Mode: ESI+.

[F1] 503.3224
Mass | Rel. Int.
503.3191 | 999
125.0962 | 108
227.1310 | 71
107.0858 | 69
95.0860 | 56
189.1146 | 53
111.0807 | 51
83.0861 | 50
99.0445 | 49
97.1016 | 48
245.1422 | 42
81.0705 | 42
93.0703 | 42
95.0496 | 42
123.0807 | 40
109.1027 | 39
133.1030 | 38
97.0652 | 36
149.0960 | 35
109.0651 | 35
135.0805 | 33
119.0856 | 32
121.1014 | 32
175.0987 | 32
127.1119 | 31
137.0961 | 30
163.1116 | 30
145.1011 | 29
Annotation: Tentative formulas, best first: C27H43N4O5+ 0.12. Small ions: 145.1011 C11H13+, 137.0961 C9H13O+, 127.1119 C8H15O+, 119.0856 C9H11+, 111.0807 C7H11O+, 109.0651 C7H9O+, 107.0858 C8H11+, 99.0445 C5H7O2+, 97.1016 C7H13+, 97.0652 C6H9O+, 95.0860 C7H11+, 95.0496 C6H7O+, 93.0703 C7H9+, 83.0861 C6H11+, 81.0705 C6H9+. Eluted at 4.1 min.

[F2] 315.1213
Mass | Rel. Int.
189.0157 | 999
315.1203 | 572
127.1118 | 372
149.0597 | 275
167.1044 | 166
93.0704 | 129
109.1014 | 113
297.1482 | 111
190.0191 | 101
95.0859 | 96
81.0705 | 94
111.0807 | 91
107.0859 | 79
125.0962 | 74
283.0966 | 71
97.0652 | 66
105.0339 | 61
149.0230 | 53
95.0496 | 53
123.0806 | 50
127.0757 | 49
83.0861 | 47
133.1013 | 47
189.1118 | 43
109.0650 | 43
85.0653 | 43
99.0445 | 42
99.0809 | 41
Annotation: Small ions: 127.1118 C8H15O+, 111.0807 C7H11O+, 109.1014 C8H13+, 107.0859 C8H11+, 97.0652 C6H9O+, 95.0859 C7H11+, 95.0496 C6H7O+, 93.0704 C7H9+, 81.0705 C6H9+. Eluted at 4.1 min.

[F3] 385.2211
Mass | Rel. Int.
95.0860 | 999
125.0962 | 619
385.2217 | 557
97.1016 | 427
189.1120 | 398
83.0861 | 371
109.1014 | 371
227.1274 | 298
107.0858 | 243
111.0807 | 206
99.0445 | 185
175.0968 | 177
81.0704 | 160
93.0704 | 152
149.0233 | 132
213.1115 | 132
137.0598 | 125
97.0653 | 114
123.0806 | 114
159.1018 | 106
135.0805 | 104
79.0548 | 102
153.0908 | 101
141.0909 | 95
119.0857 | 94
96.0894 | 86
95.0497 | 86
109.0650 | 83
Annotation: Best ion formula, uncertain: C20H33O7+. This ion alone may not settle the call. Eluted at 4.1 min.
Peak formulas, by exact mass: 385.2217: C20H33O7+ (precursor) | 227.1274: C12H19O4+ | 213.1115: C11H17O4+ | 189.1120: C9H17O4+ | 175.0968: C8H15O4+ | 159.1018: C8H15O3+ | 153.0908: C9H13O2+ | 149.0233: C8H5O3+ | 141.0909: C8H13O2+ | 137.0598: C8H9O2+ | 119.0857: C9H11+ | 111.0807: C7H11O+ | 109.1014: C8H13+ | 109.0650: C7H9O+ | 107.0858: C8H11+ | 99.0445: C5H7O2+ | 97.1016: C7H13+ | 97.0653: C6H9O+ | 95.0860: C7H11+ | 95.0497: C6H7O+ | 93.0704: C7H9+ | 83.0861: C6H11+ | 81.0704: C6H9+ | 79.0548: C6H7+

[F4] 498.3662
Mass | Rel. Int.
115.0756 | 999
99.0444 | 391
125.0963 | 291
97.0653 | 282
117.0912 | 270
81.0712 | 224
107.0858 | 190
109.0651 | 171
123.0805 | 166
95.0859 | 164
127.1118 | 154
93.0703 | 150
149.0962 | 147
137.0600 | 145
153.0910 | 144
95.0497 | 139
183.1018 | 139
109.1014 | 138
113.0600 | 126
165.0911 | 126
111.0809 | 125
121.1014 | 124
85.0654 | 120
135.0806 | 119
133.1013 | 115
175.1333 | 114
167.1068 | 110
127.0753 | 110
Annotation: Best ion formula, uncertain: C24H52NO9+. A better scan would help confirm this. Eluted at 4.1 min.
Peak formulas, by exact mass: 183.1018: C10H15O3+ | 175.1333: C9H19O3+ | 167.1068: C10H15O2+ | 165.0911: C10H13O2+ | 153.0910: C9H13O2+ | 137.0600: C8H9O2+ | 127.1118: C8H15O+ | 127.0753: C7H11O2+ | 117.0912: C6H13O2+ | 115.0756: C6H11O2+ | 113.0600: C6H9O2+ | 111.0809: C7H11O+ | 109.1014: C8H13+ | 109.0651: C7H9O+ | 107.0858: C8H11+ | 99.0444: C5H7O2+ | 97.0653: C6H9O+ | 95.0859: C7H11+ | 95.0497: C6H7O+ | 93.0703: C7H9+ | 85.0654: C5H9O+

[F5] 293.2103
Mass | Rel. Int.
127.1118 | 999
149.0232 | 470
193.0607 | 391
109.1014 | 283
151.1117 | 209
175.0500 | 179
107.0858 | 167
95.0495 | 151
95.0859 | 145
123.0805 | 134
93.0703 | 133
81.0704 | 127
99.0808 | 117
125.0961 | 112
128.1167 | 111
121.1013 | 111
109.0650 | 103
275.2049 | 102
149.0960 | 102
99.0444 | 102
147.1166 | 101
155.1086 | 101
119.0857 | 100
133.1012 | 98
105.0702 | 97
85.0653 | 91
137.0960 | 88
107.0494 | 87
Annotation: Ion C18H29O3+, likely [M+H]+ of C18H28O3; structure open. Eluted at 4.2 min.
Peak formulas, by exact mass: 151.1117: C10H15O+ | 147.1166: C11H15+ | 137.0960: C9H13O+ | 127.1118: C8H15O+ | 119.0857: C9H11+ | 109.1014: C8H13+ | 109.0650: C7H9O+ | 107.0858: C8H11+ | 107.0494: C7H7O+ | 105.0702: C8H9+ | 99.0808: C6H11O+ | 99.0444: C5H7O2+ | 95.0859: C7H11+ | 95.0495: C6H7O+ | 93.0703: C7H9+ | 85.0653: C5H9O+ | 81.0704: C6H9+

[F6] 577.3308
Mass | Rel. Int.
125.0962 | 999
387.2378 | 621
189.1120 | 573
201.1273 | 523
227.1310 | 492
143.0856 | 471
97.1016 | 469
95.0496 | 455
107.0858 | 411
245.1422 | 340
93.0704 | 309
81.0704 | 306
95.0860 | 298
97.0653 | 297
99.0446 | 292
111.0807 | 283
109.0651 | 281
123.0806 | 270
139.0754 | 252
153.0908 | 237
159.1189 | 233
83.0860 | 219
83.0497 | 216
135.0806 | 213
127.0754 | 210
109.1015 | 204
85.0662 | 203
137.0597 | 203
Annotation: Small ions: 143.0856 C11H11+, 127.0754 C7H11O2+, 111.0807 C7H11O+, 109.1015 C8H13+, 109.0651 C7H9O+, 107.0858 C8H11+, 99.0446 C5H7O2+, 97.1016 C7H13+, 97.0653 C6H9O+, 95.0860 C7H11+, 95.0496 C6H7O+, 93.0704 C7H9+, 83.0860 C6H11+, 83.0497 C5H7O+, 81.0704 C6H9+. Eluted at 4.2 min.

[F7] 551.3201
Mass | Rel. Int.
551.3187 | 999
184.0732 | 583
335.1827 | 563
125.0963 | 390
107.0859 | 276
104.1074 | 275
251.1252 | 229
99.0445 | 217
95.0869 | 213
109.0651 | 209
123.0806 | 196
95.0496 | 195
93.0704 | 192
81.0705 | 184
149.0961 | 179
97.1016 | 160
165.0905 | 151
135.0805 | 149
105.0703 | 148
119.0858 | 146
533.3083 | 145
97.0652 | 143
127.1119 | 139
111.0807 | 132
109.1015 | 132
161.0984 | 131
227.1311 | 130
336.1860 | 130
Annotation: Losses from the precursor: H2O to 533.3083. Small ions: 127.1119 C8H15O+, 119.0858 C9H11+, 111.0807 C7H11O+, 109.1015 C8H13+, 109.0651 C7H9O+, 107.0859 C8H11+, 105.0703 C8H9+, 104.1074 C5H14NO+, 99.0445 C5H7O2+, 97.1016 C7H13+, 97.0652 C6H9O+, 95.0496 C6H7O+, 93.0704 C7H9+, 81.0705 C6H9+. Often a marker: 104.1074 (choline); isomers are possible. Eluted at 4.2 min.

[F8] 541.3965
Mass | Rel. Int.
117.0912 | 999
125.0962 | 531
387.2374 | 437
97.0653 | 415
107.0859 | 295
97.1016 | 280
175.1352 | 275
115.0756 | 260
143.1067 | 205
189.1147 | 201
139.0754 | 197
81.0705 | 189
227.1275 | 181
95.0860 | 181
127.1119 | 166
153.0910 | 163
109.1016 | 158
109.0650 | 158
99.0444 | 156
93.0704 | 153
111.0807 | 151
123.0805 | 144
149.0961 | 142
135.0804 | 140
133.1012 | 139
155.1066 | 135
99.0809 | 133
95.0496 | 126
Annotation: [M+H]+ of C27H56O10; best candidate, uncertain: PPG (9), CC(O)COC(C)COC(C)COC(C)COC(C)COC(C)COC(C)COC(C)COC(C)CO. A better scan would help confirm this. Eluted at 4.2 min.
Possible structures for C27H56O10 [M+H]+ (probability): PPG (9), CC(O)COC(C)COC(C)COC(C)COC(C)COC(C)COC(C)COC(C)COC(C)CO, p=55% | not listed, p=45%
Peak formulas, by exact mass: 227.1275: C12H19O4+ | 155.1066: C9H15O2+ | 153.0910: C9H13O2+ | 143.1067: C8H15O2+ | 139.0754: C8H11O2+ | 127.1119: C8H15O+ | 117.0912: C6H13O2+ | 115.0756: C6H11O2+ | 111.0807: C7H11O+ | 109.1016: C8H13+ | 109.0650: C7H9O+ | 107.0859: C8H11+ | 99.0809: C6H11O+ | 99.0444: C5H7O2+ | 97.1016: C7H13+ | 97.0653: C6H9O+ | 95.0860: C7H11+ | 95.0496: C6H7O+ | 93.0704: C7H9+ | 81.0705: C6H9+

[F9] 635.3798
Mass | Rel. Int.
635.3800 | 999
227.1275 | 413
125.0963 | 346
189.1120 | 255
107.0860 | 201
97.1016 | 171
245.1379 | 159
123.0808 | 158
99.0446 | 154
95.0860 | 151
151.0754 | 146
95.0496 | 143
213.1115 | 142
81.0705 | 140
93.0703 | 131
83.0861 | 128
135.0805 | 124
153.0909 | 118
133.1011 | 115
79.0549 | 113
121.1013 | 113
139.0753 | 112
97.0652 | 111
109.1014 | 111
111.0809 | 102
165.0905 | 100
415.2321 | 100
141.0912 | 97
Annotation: Best ion formula, uncertain: C35H55O10+. A better scan would help confirm this. Eluted at 4.2 min.
Peak formulas, by exact mass: 635.3800: C35H55O10+ (precursor) | 415.2321: C21H35O8+ | 245.1379: C12H21O5+ | 227.1275: C12H19O4+ | 213.1115: C11H17O4+ | 189.1120: C9H17O4+ | 165.0905: C10H13O2+ | 153.0909: C9H13O2+ | 151.0754: C9H11O2+ | 141.0912: C8H13O2+ | 139.0753: C8H11O2+ | 111.0809: C7H11O+ | 109.1014: C8H13+ | 107.0860: C8H11+ | 99.0446: C5H7O2+ | 97.1016: C7H13+ | 97.0652: C6H9O+ | 95.0860: C7H11+ | 95.0496: C6H7O+ | 93.0703: C7H9+ | 83.0861: C6H11+ | 81.0705: C6H9+ | 79.0549: C6H7+

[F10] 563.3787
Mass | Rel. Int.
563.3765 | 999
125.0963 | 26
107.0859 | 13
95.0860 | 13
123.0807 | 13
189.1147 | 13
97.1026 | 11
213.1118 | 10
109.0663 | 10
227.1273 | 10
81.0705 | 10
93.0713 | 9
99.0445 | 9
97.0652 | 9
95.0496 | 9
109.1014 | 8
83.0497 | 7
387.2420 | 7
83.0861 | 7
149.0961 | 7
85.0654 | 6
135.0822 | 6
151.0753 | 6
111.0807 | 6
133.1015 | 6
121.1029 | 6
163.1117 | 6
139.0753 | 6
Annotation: [M+Na]+ of C27H56O10; best candidate, uncertain: PPG (9), CC(O)COC(C)COC(C)COC(C)COC(C)COC(C)COC(C)COC(C)COC(C)CO. This ion alone may not settle the call. Eluted at 4.2 min.
Peak formulas, by exact mass: 563.3765: C27H56NaO10+ (precursor) | 227.1273: C12H19O4+ | 213.1118: C11H17O4+ | 163.1117: C11H15O+ | 151.0753: C9H11O2+ | 139.0753: C8H11O2+ | 111.0807: C7H11O+ | 109.1014: C8H13+ | 107.0859: C8H11+ | 99.0445: C5H7O2+ | 97.0652: C6H9O+ | 95.0860: C7H11+ | 95.0496: C6H7O+ | 85.0654: C5H9O+ | 83.0861: C6H11+ | 83.0497: C5H7O+ | 81.0705: C6H9+

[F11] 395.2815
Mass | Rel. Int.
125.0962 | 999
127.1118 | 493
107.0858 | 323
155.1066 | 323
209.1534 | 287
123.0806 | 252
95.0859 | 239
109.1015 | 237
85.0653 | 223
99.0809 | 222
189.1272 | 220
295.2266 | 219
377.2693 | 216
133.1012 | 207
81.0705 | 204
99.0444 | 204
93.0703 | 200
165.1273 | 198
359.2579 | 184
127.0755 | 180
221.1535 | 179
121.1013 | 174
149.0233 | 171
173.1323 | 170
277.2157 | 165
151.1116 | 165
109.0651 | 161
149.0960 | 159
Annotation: Tentative formulas, best first: C20H43O5S+ 0.08. Small ions: 173.1323 C13H17+, 165.1273 C11H17O+, 155.1066 C9H15O2+, 151.1116 C10H15O+, 127.1118 C8H15O+, 127.0755 C7H11O2+, 109.1015 C8H13+, 109.0651 C7H9O+, 107.0858 C8H11+, 99.0809 C6H11O+, 99.0444 C5H7O2+, 95.0859 C7H11+, 93.0703 C7H9+, 85.0653 C5H9O+, 81.0705 C6H9+. Eluted at 4.2 min.

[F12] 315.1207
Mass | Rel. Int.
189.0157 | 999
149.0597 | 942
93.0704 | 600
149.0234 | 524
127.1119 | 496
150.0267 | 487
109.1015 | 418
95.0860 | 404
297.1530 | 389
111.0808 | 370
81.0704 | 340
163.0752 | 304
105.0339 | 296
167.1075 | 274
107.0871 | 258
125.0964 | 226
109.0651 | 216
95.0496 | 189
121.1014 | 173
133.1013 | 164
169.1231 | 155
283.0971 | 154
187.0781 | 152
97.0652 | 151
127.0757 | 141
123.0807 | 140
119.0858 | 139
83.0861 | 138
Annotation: Tentative formulas, best first: C11H24O8P+ 0.11. Small ions: 169.1231 C10H17O2+, 167.1075 C10H15O2+, 127.1119 C8H15O+, 127.0757 C7H11O2+, 119.0858 C9H11+, 111.0808 C7H11O+, 109.1015 C8H13+, 109.0651 C7H9O+, 97.0652 C6H9O+, 95.0860 C7H11+, 95.0496 C6H7O+, 93.0704 C7H9+, 83.0861 C6H11+, 81.0704 C6H9+. Eluted at 4.2 min.

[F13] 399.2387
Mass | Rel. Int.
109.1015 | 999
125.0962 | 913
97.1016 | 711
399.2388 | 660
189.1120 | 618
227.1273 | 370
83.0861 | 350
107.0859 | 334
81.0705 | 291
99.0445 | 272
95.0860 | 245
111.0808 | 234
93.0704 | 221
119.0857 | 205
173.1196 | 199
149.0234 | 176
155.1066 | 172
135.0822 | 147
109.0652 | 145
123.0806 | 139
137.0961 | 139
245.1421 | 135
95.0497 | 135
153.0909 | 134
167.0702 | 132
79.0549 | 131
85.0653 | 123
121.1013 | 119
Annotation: Ion C21H35O7+, likely [M+H]+ of C21H34O7; structure open. Eluted at 4.2 min.
Peak formulas, by exact mass: 399.2388: C21H35O7+ (precursor) | 227.1273: C12H19O4+ | 189.1120: C9H17O4+ | 167.0702: C9H11O3+ | 155.1066: C9H15O2+ | 153.0909: C9H13O2+ | 149.0234: C8H5O3+ | 137.0961: C9H13O+ | 119.0857: C9H11+ | 111.0808: C7H11O+ | 109.1015: C8H13+ | 109.0652: C7H9O+ | 107.0859: C8H11+ | 99.0445: C5H7O2+ | 97.1016: C7H13+ | 95.0860: C7H11+ | 95.0497: C6H7O+ | 93.0704: C7H9+ | 85.0653: C5H9O+ | 83.0861: C6H11+ | 81.0705: C6H9+ | 79.0549: C6H7+

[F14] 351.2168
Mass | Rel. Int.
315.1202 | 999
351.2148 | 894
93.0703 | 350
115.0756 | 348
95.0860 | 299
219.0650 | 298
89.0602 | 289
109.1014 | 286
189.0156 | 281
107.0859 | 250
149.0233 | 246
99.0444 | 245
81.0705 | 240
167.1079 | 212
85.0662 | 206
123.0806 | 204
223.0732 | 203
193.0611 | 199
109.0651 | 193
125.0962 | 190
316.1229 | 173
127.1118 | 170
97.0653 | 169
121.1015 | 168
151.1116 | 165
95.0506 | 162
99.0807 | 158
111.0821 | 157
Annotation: Ion C20H31O5+, likely [M+H]+ of C20H30O5; structure open. Eluted at 4.2 min.
Peak formulas, by exact mass: 351.2148: C20H31O5+ (precursor) | 151.1116: C10H15O+ | 149.0233: C8H5O3+ | 127.1118: C8H15O+ | 115.0756: C6H11O2+ | 109.1014: C8H13+ | 109.0651: C7H9O+ | 107.0859: C8H11+ | 99.0807: C6H11O+ | 99.0444: C5H7O2+ | 97.0653: C6H9O+ | 95.0860: C7H11+ | 93.0703: C7H9+ | 81.0705: C6H9+

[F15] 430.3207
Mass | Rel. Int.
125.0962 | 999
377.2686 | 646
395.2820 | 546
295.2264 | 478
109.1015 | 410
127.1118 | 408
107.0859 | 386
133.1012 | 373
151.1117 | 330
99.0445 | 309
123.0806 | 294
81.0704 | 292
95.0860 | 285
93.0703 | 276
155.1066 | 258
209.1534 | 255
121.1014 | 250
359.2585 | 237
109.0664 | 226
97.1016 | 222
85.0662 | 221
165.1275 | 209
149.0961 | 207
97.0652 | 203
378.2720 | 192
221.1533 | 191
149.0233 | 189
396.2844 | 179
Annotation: Small ions: 165.1275 C11H17O+, 155.1066 C9H15O2+, 151.1117 C10H15O+, 127.1118 C8H15O+, 109.1015 C8H13+, 107.0859 C8H11+, 99.0445 C5H7O2+, 97.1016 C7H13+, 97.0652 C6H9O+, 95.0860 C7H11+, 93.0703 C7H9+, 81.0704 C6H9+. Eluted at 4.2 min.

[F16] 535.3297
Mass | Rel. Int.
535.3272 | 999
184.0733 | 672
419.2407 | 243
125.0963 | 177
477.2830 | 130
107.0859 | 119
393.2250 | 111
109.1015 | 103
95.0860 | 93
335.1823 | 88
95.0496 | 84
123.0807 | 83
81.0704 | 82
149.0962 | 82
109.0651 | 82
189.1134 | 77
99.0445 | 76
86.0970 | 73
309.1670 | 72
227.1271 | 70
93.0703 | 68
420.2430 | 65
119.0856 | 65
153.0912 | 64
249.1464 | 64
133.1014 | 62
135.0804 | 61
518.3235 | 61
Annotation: Small ions: 119.0856 C9H11+, 109.1015 C8H13+, 109.0651 C7H9O+, 107.0859 C8H11+, 99.0445 C5H7O2+, 95.0860 C7H11+, 95.0496 C6H7O+, 93.0703 C7H9+, 86.0970 C5H12N+, 81.0704 C6H9+. Eluted at 4.3 min.

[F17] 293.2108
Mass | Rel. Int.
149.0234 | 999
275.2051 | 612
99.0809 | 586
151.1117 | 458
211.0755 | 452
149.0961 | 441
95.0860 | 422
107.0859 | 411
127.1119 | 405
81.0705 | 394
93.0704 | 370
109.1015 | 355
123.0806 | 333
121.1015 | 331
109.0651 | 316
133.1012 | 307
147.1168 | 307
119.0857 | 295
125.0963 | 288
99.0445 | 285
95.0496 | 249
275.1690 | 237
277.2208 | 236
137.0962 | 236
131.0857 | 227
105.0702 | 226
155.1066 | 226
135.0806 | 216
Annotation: Ion C18H29O3+, likely [M+H]+ of C18H28O3; structure open. Eluted at 4.3 min.
Peak formulas, by exact mass: 155.1066: C9H15O2+ | 151.1117: C10H15O+ | 147.1168: C11H15+ | 137.0962: C9H13O+ | 131.0857: C10H11+ | 127.1119: C8H15O+ | 119.0857: C9H11+ | 109.1015: C8H13+ | 109.0651: C7H9O+ | 107.0859: C8H11+ | 105.0702: C8H9+ | 99.0809: C6H11O+ | 99.0445: C5H7O2+ | 95.0860: C7H11+ | 95.0496: C6H7O+ | 93.0704: C7H9+ | 81.0705: C6H9+

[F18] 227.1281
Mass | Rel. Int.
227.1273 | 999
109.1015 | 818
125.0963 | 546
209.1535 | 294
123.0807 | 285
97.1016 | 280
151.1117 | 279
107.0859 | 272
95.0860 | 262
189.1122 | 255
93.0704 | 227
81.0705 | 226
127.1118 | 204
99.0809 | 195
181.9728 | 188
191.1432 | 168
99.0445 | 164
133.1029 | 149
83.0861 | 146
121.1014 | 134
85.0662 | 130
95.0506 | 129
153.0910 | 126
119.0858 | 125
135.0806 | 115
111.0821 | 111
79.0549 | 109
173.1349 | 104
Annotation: Ion C12H19O4+, likely [M+H]+ of C12H18O4; structure open. Eluted at 4.3 min.
Peak formulas, by exact mass: 227.1273: C12H19O4+ (precursor) | 189.1122: C9H17O4+ (loss of C3H2) | 153.0910: C9H13O2+ (loss of C3H6O2) | 151.1117: C10H15O+ (loss of C2H4O3) | 127.1118: C8H15O+ | 119.0858: C9H11+ | 109.1015: C8H13+ | 107.0859: C8H11+ | 99.0809: C6H11O+ | 99.0445: C5H7O2+ | 97.1016: C7H13+ | 95.0860: C7H11+ | 93.0704: C7H9+ | 83.0861: C6H11+ | 81.0705: C6H9+ | 79.0549: C6H7+

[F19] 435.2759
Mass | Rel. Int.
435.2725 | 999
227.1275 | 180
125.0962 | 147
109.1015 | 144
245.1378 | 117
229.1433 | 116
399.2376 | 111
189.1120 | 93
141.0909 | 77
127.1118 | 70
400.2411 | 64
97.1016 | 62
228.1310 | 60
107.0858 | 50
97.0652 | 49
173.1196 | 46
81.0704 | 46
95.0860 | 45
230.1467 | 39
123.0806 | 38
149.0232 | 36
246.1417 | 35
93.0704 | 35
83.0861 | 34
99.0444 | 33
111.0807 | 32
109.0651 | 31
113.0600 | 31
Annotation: Tentative formulas, best first: C25H39O6+ 0.54. Under C25H39O6+: main product ions: 245.1378 C12H21O5+, 229.1433 C12H21O4+, 227.1275 C12H19O4+, 189.1120 C9H17O4+, 149.0232 C8H5O3+, 141.0909 C8H13O2+, 127.1118 C8H15O+, 113.0600 C6H9O2+, 111.0807 C7H11O+, 109.1015 C8H13+, 109.0651 C7H9O+, 107.0858 C8H11+, 99.0444 C5H7O2+, 97.1016 C7H13+, 97.0652 C6H9O+, 95.0860 C7H11+, 93.0704 C7H9+, 83.0861 C6H11+, 81.0704 C6H9+. Eluted at 4.3 min.

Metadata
Listed for the study as a whole: Homo sapiens, environmental samples
Instrument: Orbitrap (Q-Exactive)
Preparation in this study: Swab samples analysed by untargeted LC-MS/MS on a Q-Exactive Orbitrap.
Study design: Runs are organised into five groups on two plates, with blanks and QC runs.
Material: swab
Accession: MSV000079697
